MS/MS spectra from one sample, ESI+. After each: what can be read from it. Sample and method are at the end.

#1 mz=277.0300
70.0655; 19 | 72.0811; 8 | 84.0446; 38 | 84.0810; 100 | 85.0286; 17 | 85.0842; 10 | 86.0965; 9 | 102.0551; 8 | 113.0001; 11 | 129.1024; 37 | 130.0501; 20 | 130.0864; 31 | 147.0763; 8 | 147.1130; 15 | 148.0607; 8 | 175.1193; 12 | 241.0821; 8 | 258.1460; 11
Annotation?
Small ions: 72.0811 C4H10N+, 70.0655 C4H8N+. Commonly read as 70.0655 (proline immonium), though other structures fit. Observed at 0.3 min.

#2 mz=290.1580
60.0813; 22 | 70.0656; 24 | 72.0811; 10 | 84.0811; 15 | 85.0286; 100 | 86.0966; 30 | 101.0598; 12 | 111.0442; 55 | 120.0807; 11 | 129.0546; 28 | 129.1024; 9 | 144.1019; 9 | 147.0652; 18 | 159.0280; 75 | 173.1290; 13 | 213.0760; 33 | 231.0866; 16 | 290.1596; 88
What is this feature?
A weak lead: CAR 6:1;O2, C13H23NO6, [M+H]+. Observed at 0.5 min.
Peak formulas, by exact mass: 60.0813: C3H10N+ | 70.0656: C4H8N+ | 72.0811: C4H10N+ | 84.0811: C5H10N+ | 85.0286: C4H5O2+ | 86.0966: C5H12N+ | 101.0598: C5H9O2+ | 111.0442: C6H7O2+ | 120.0807: C8H10N+ | 129.0546: C6H9O3+ | 144.1019: C7H14NO2+ | 147.0652: C6H11O4+ | 213.0760: C10H13O5+ (loss of C3H11NO) | 231.0866: C10H15O6+ (loss of C3H9N) | 290.1596: C13H24NO6+ precursor

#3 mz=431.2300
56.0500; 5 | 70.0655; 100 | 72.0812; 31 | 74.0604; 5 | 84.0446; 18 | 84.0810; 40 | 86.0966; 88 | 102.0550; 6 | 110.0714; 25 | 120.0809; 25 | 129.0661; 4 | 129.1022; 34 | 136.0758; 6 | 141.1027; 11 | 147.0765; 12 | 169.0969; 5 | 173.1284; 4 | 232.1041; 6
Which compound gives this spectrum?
Formula candidates: C22H31N4O5+, score 0.08. Small ions: 147.0765 C5H11N2O3+, 141.1027 C7H13N2O+, 136.0758 C8H10NO+, 129.1022 C6H13N2O+, 120.0809 C8H10N+, 110.0714 C5H8N3+, 102.0550 C4H8NO2+, 86.0966 C5H12N+, 84.0810 C5H10N+, 84.0446 C4H6NO+, 74.0604 C3H8NO+, 72.0812 C4H10N+, 70.0655 C4H8N+, 56.0500 C3H6N+. Commonly read as 120.0809 (phenylalanine immonium), 110.0714 (histidine immonium), 86.0966 (leucine or isoleucine immonium), though other structures fit. Observed at 2.2 min.

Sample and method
Species: Mus musculus
Mass spectrometer: Q Exactive
Study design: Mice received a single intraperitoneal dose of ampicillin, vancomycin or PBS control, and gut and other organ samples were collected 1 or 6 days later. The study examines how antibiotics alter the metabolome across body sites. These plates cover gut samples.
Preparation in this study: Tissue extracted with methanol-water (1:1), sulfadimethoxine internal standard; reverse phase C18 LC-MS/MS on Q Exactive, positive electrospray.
Extract: methanol-water (1:1)
Material: jejunum
Method: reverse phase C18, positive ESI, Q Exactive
Title: ABX 3D Mouse Plates 1-16
Keywords: 3DMouse
